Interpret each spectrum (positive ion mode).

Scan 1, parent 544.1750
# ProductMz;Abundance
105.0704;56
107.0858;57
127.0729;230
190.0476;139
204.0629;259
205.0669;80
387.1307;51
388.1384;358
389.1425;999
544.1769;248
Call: Small ions: 107.0858 C8H11+, 105.0704 C8H9+. It comes off at 655 s.

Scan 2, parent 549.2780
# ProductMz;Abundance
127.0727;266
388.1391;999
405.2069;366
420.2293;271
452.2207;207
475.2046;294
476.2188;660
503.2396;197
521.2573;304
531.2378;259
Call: Not annotated. It comes off at 731 s.

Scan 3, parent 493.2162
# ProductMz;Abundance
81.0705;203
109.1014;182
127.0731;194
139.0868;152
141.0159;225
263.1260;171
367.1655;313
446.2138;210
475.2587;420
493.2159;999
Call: C22H34N2NaO9+; most likely C22H34N2O9 as [M+Na]+. No structure assigned. It comes off at 721 s.
Annotated peaks: m/z 493.2159 C22H34N2NaO9+ precursor; m/z 367.1655 C21H23N2O4+; m/z 263.1260 C13H20NaO4+; m/z 141.0159 C4H6NaO4+; m/z 139.0868 C7H11N2O+; m/z 127.0731 C5H12NaO2+; m/z 109.1014 C8H13+; m/z 81.0705 C6H9+

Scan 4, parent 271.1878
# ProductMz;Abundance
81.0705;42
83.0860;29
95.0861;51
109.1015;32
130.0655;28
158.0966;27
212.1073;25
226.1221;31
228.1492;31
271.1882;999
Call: Unknown. It comes off at 635 s.

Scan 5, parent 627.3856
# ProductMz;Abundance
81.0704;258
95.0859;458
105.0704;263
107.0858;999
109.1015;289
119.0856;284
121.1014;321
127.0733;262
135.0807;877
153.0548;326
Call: Ranked ion formulas (unconfirmed): C35H56NaO8+, score 0.12. Small ions: 153.0548 C8H9O3+, 135.0807 C9H11O+, 121.1014 C9H13+, 119.0856 C9H11+, 109.1015 C8H13+, 107.0858 C8H11+, 105.0704 C8H9+, 95.0859 C7H11+, 81.0704 C6H9+. It comes off at 740 s.

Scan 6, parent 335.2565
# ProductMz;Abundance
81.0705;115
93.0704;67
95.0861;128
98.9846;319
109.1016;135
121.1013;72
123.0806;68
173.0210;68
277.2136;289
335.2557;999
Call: Small ions: 123.0806 C8H11O+, 121.1013 C9H13+, 109.1016 C8H13+, 95.0861 C7H11+, 93.0704 C7H9+, 81.0705 C6H9+. It comes off at 731 s.

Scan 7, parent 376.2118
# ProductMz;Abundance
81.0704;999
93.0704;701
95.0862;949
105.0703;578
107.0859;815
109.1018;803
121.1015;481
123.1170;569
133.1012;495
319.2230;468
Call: Tentative composition C21H30NO5+. It comes off at 707 s.
Annotated peaks: m/z 133.1012 C10H13+; m/z 123.1170 C9H15+; m/z 121.1015 C9H13+; m/z 109.1018 C8H13+; m/z 107.0859 C8H11+; m/z 105.0703 C8H9+; m/z 95.0862 C7H11+; m/z 93.0704 C7H9+; m/z 81.0704 C6H9+

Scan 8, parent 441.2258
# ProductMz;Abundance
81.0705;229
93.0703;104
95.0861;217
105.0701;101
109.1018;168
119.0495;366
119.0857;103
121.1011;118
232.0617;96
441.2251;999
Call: Small ions: 121.1011 C9H13+, 119.0857 C9H11+, 109.1018 C8H13+, 105.0701 C8H9+, 95.0861 C7H11+, 93.0703 C7H9+, 81.0705 C6H9+. It comes off at 687 s.

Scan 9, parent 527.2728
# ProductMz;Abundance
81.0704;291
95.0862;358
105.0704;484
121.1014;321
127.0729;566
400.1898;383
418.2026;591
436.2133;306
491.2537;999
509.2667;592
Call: Tentative composition C29H39N2O7+. A better scan would help confirm this. It comes off at 726 s.
Annotated peaks: m/z 509.2667 C29H37N2O6+ loss of H2O; m/z 491.2537 C29H35N2O5+ loss of 2 H2O; m/z 436.2133 C26H30NO5+ loss of C3H9NO2; m/z 418.2026 C26H28NO4+; m/z 400.1898 C23H28O6+•; m/z 121.1014 C9H13+; m/z 105.0704 C8H9+; m/z 95.0862 C7H11+; m/z 81.0704 C6H9+

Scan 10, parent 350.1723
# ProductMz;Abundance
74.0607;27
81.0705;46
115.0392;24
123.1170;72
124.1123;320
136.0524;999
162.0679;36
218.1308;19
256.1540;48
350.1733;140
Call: Ranked ion formulas (unconfirmed): C15H29NO6P+, score 0.20. Small ions: 124.1123 C8H14N+, 123.1170 C9H15+. It comes off at 729 s.

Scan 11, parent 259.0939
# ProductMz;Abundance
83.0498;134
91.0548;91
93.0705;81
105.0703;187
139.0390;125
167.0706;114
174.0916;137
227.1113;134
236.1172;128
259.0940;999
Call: Tentative composition C13H16NaO4+. It comes off at 651 s.
Annotated peaks: m/z 259.0940 C13H16NaO4+ precursor; m/z 167.0706 C9H11O3+ loss of C4H5NaO; m/z 139.0390 C7H7O3+; m/z 105.0703 C8H9+; m/z 93.0705 C7H9+; m/z 91.0548 C7H7+; m/z 83.0498 C5H7O+

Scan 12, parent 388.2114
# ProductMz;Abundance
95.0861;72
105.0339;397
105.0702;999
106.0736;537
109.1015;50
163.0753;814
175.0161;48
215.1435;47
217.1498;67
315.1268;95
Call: Tentative composition C22H30NO5+. It comes off at 744 s.
Annotated peaks: m/z 215.1435 C15H19O+; m/z 163.0753 C10H11O2+; m/z 109.1015 C8H13+; m/z 105.0702 C8H9+; m/z 105.0339 C7H5O+; m/z 95.0861 C7H11+
Ranked candidates for C22H26O5 [M+NH4]+: CCCCCC(=O)C=CC1C(OC(=O)c2ccccc2)CC2OC(=O)CC21, p=0.29; other, p=0.71

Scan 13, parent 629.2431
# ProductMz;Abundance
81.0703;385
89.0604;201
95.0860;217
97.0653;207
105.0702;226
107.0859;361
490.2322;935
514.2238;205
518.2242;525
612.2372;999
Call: Small ions: 107.0859 C8H11+, 105.0702 C8H9+, 97.0653 C6H9O+, 95.0860 C7H11+, 89.0604 C4H9O2+, 81.0703 C6H9+. Commonly read as 89.0604 (polyethylene glycol unit), though other structures fit. It comes off at 706 s.

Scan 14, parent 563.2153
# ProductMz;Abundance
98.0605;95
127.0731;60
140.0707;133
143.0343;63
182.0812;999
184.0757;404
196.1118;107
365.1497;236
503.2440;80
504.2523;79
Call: Ranked ion formulas (unconfirmed): C32H32N2NaO6+, score 0.17. Small ions: 143.0343 C6H7O4+, 140.0707 C7H10NO2+, 98.0605 C5H8NO+. It comes off at 685 s.

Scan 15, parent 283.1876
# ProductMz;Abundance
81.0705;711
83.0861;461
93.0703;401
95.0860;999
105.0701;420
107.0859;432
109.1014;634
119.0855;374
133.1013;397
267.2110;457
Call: Small ions: 83.0861 C6H11+, 81.0705 C6H9+. It comes off at 734 s.

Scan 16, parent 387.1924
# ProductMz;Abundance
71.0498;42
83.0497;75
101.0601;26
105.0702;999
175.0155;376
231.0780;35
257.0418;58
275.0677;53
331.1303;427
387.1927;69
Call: Tentative composition C21H27N2O5+. A better scan would help confirm this. It comes off at 668 s.
Annotated peaks: m/z 387.1927 C21H27N2O5+ precursor; m/z 331.1303 C17H19N2O5+ loss of C4H8; m/z 275.0677 C13H11N2O5+; m/z 105.0702 C8H9+; m/z 83.0497 C5H7O+; m/z 71.0498 C4H7O+

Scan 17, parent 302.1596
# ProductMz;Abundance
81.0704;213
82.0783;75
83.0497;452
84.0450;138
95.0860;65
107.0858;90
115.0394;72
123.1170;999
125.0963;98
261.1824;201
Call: Tentative composition C14H24NO6+. It comes off at 678 s.
Annotated peaks: m/z 125.0963 C8H13O+; m/z 123.1170 C9H15+; m/z 115.0394 C5H7O3+; m/z 107.0858 C8H11+; m/z 95.0860 C7H11+; m/z 84.0450 C4H6NO+; m/z 83.0497 C5H7O+; m/z 81.0704 C6H9+

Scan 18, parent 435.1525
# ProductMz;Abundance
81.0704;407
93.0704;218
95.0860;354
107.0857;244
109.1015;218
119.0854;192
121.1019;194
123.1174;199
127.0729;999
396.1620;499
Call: Small ions: 123.1174 C9H15+, 121.1019 C9H13+, 119.0854 C9H11+, 109.1015 C8H13+, 107.0857 C8H11+, 95.0860 C7H11+, 93.0704 C7H9+, 81.0704 C6H9+. It comes off at 659 s.

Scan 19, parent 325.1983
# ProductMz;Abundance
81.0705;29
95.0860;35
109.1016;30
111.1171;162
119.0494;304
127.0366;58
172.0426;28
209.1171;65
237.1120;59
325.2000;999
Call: Tentative composition C16H30NaO5+. This ion alone may not settle the call. It comes off at 705 s.
Annotated peaks: m/z 325.2000 C16H30NaO5+ precursor; m/z 127.0366 C4H8NaO3+; m/z 119.0494 C8H7O+; m/z 111.1171 C8H15+; m/z 109.1016 C8H13+; m/z 95.0860 C7H11+; m/z 81.0705 C6H9+

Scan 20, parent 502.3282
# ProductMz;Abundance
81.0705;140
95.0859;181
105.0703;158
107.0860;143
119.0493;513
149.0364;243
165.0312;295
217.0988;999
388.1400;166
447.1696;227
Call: Ranked ion formulas (unconfirmed): C24H50NNaO6P+, score 0.14. Small ions: 107.0860 C8H11+, 105.0703 C8H9+, 95.0859 C7H11+, 81.0705 C6H9+. It comes off at 725 s.

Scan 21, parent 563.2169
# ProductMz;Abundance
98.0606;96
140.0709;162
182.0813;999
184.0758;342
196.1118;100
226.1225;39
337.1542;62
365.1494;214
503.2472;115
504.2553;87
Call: Small ions: 140.0709 C7H10NO2+, 98.0606 C5H8NO+. It comes off at 663 s.

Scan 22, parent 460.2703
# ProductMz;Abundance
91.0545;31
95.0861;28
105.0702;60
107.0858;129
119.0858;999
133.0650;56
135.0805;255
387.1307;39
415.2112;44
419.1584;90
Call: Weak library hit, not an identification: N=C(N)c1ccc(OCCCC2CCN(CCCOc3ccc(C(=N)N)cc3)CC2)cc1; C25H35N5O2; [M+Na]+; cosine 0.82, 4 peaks. Ranked ion formulas (unconfirmed): C26H38NO6+, score 0.39. Small ions: 135.0805 C9H11O+, 119.0858 C9H11+, 107.0858 C8H11+, 105.0702 C8H9+. It comes off at 691 s.

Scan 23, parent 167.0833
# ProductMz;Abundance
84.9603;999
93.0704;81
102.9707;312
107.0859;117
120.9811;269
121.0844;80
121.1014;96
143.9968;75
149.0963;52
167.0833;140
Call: Small ions: 93.0704 C7H9+. It comes off at 628 s.

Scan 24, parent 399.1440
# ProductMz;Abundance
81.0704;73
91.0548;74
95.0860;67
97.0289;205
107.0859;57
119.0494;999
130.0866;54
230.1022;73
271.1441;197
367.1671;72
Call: Small ions: 130.0866 C6H12NO2+, 107.0859 C8H11+, 97.0289 C5H5O2+, 95.0860 C7H11+, 91.0548 C7H7+, 81.0704 C6H9+. It comes off at 647 s.

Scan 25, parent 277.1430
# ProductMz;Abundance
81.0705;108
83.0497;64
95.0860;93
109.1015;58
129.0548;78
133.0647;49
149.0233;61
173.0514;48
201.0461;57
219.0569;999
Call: Small ions: 129.0548 C6H9O3+, 109.1015 C8H13+, 95.0860 C7H11+, 83.0497 C5H7O+, 81.0705 C6H9+. It comes off at 669 s.

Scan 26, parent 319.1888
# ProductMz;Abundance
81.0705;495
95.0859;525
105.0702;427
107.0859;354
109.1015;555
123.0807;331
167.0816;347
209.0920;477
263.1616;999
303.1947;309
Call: Small ions: 123.0807 C8H11O+, 109.1015 C8H13+, 107.0859 C8H11+, 105.0702 C8H9+, 95.0859 C7H11+, 81.0705 C6H9+. It comes off at 623 s.

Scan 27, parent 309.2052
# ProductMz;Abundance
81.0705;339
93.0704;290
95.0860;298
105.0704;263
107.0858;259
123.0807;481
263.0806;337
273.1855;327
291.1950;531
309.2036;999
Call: Neutral losses: H2O to 291.1950, 2 H2O to 273.1855. Small ions: 123.0807 C8H11O+, 107.0858 C8H11+, 105.0704 C8H9+, 95.0860 C7H11+, 93.0704 C7H9+, 81.0705 C6H9+. It comes off at 602 s.

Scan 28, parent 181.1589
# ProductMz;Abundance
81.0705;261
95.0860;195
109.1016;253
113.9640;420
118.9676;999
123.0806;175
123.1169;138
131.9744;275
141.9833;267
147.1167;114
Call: C12H21O+; most likely C12H20O as [M+H]+. No structure assigned. Much of the strong signal is not assigned to this ion. It comes off at 714 s.

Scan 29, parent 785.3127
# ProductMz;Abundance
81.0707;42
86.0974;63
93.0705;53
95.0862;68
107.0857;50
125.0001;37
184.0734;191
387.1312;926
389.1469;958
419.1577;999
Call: Small ions: 107.0857 C8H11+, 95.0862 C7H11+, 93.0705 C7H9+. It comes off at 746 s.

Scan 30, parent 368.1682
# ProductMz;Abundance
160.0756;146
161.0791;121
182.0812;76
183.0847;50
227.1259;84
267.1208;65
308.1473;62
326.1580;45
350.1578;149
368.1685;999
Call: Neutral losses: H2O to 350.1578, C2H2O to 326.1580, C2H4O2 to 308.1473. It comes off at 747 s.

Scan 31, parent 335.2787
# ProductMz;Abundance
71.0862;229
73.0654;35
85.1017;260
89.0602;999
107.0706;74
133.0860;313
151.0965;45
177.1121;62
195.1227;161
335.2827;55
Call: Tentatively 2-[2-[2-(2-decoxyethoxy)ethoxy]ethoxy]ethanol, CCCCCCCCCCOCCOCCOCCOCCO or a related isomer (C18H38O5, [M+H]+). Class: Organooxygen compounds. It comes off at 744 s.
Annotated peaks: m/z 335.2827 C18H39O5+ precursor; m/z 195.1227 C8H19O5+; m/z 151.0965 C6H15O4+; m/z 107.0706 C4H11O3+; m/z 85.1017 C6H13+; m/z 71.0862 C5H11+
Ranked candidates for C18H38O5 [M+H]+: 2-[2-[2-(2-decoxyethoxy)ethoxy]ethoxy]ethanol, CCCCCCCCCCOCCOCCOCCOCCO, p=0.69; other, p=0.31

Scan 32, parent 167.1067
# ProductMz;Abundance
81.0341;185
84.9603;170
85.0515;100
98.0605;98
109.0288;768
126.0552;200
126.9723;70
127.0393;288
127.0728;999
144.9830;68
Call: C10H15O2+; most likely C10H14O2 as [M+H]+. No structure assigned. Much of the strong signal is not assigned to this ion. It comes off at 616 s.

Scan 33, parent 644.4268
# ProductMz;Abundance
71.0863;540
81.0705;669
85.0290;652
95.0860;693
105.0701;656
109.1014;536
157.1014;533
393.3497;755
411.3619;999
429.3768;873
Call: Small ions: 157.1014 C12H13+, 109.1014 C8H13+, 105.0701 C8H9+, 95.0860 C7H11+, 85.0290 C4H5O2+, 81.0705 C6H9+, 71.0863 C5H11+. It comes off at 740 s.

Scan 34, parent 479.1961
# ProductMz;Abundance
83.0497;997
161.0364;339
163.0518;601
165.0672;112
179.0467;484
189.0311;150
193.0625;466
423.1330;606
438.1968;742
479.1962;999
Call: Small ions: 83.0497 C5H7O+. It comes off at 672 s.

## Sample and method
Study organism: Streptomyces
Instrument: Q Exactive
Extract: methanol
Study: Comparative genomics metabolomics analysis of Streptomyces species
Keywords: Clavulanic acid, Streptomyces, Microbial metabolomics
